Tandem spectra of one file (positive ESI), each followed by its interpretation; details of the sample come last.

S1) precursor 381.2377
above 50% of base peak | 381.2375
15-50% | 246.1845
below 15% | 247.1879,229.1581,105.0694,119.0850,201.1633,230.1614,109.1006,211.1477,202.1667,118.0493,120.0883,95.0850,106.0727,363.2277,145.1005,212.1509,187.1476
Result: By mass alone: 119.0850 C9H11+, 118.0493 C4H8NO3+, 109.1006 C8H13+, 105.0694 C8H9+, 95.0850 C7H11+. Elutes at 200 s.

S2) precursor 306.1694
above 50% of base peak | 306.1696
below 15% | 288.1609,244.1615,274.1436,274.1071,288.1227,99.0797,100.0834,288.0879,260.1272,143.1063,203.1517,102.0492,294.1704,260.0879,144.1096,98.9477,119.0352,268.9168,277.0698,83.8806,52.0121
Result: Ion formula probably C17H24NO4+. Elutes at 203 s.

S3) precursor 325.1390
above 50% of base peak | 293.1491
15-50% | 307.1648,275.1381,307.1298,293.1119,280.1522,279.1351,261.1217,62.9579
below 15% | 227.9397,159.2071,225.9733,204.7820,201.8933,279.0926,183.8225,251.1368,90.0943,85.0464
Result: Ion formula probably C15H21N2O6+. Elutes at 205 s.

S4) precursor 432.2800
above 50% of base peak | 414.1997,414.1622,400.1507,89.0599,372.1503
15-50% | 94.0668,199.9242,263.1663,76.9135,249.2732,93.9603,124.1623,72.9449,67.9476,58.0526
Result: The ion is C18H42NO10+. A better scan would help confirm this. Elutes at 209 s.

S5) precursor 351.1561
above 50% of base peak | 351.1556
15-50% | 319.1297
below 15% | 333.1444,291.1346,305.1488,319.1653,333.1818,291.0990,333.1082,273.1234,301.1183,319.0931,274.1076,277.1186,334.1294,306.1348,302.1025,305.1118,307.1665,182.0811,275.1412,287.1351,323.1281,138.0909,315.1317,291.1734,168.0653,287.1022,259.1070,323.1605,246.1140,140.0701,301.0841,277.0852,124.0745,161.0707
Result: Likely metal adduct ion. Elutes at 211 s.

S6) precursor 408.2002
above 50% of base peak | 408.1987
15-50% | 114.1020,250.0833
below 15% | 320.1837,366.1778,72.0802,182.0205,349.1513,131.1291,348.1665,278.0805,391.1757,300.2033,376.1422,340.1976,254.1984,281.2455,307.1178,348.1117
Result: By mass alone: 114.1020 C5H12N3+, 72.0802 C4H10N+. Candidate ion formulas, none certain: C20H27N5NaO3+, score 0.12. Elutes at 220 s.

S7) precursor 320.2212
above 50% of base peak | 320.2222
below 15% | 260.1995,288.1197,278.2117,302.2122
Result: The ion is C19H30NO3+. A better scan would help confirm this. Elutes at 247 s.

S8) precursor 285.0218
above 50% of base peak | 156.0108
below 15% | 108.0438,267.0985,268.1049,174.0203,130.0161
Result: [M+H]+ of C10H9ClN4O2S; a weak lead is Sulfachloropyridazine, Nc1ccc(S(=O)(=O)Nc2ccc(Cl)nn2)cc1 or something close to it. A better scan would help confirm this. Elutes at 251 s.
Chance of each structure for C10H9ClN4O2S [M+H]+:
  0.42 Sulfachloropyridazine, Nc1ccc(S(=O)(=O)Nc2ccc(Cl)nn2)cc1
  0.13 Sulfaclozine, Nc1ccc(S(=O)(=O)Nc2cncc(Cl)n2)cc1
  0.45 other
Fragment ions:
  108.0438: C6H6NO+
  156.0108: C6H6NO2S+

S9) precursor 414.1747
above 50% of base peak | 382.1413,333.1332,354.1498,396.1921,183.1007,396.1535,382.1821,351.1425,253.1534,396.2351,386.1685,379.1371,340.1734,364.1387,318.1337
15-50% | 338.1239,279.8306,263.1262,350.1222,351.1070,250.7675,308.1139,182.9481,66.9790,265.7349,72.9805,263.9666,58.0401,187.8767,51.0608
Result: Ion formula probably C19H28NO9+. A better scan would help confirm this. Elutes at 251 s.

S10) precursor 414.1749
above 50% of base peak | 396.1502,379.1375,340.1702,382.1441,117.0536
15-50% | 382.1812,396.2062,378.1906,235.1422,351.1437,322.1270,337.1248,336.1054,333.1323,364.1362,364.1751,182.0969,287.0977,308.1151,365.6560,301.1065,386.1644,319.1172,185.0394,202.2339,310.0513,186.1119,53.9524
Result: Losses from the precursor: H2O + NH3 to 379.1375. By mass alone: 117.0536 C5H9O3+. Elutes at 270 s.

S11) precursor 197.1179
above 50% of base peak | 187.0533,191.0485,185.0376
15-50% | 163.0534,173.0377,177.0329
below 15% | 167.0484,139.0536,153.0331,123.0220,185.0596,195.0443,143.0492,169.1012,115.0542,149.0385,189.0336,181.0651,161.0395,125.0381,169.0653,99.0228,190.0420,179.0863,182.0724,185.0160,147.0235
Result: Not annotated. Elutes at 272 s.

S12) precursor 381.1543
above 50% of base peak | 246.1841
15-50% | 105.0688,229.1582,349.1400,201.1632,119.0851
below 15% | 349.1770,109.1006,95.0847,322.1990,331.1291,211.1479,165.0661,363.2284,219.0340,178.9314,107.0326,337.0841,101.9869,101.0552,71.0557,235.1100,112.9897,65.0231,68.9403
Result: By mass alone: 119.0851 C9H11+, 109.1006 C8H13+, 105.0688 C8H9+, 95.0847 C7H11+. Elutes at 280 s.

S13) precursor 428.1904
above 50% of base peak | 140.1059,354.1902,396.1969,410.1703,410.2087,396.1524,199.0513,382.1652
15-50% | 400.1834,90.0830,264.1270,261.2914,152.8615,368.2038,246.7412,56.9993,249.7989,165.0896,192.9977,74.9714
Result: Ion formula probably C20H30NO9+. A better scan would help confirm this. Elutes at 285 s.

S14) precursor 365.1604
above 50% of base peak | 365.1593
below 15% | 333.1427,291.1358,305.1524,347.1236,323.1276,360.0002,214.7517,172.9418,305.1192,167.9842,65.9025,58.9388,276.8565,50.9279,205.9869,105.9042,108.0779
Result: Ion formula probably C19H25O7+. A better scan would help confirm this. Elutes at 312 s.

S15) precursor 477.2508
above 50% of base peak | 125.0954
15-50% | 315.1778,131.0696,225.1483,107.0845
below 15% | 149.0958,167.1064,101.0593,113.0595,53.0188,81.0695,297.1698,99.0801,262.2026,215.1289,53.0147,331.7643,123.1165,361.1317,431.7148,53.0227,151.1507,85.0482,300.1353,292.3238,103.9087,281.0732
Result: By mass alone: 167.1064 C10H15O2+, 149.0958 C10H13O+, 131.0696 C6H11O3+, 125.0954 C8H13O+, 113.0595 C6H9O2+, 107.0845 C8H11+, 101.0593 C5H9O2+, 99.0801 C6H11O+, 81.0695 C6H9+. Elutes at 320 s.

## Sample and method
Source given for the study: environmental samples
MS platform: LTQ Orbitrap Elite
Preparation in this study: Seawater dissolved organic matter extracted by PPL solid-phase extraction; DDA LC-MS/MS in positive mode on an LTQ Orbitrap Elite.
Extract: PPL solid-phase extraction
Setting: coastal pier, diel sampling
Material: seawater dissolved organic matter
Method: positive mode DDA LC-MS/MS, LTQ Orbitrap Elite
Study: Scripps Diel Pier Study 2022 DOM Positive Mode
MassIVE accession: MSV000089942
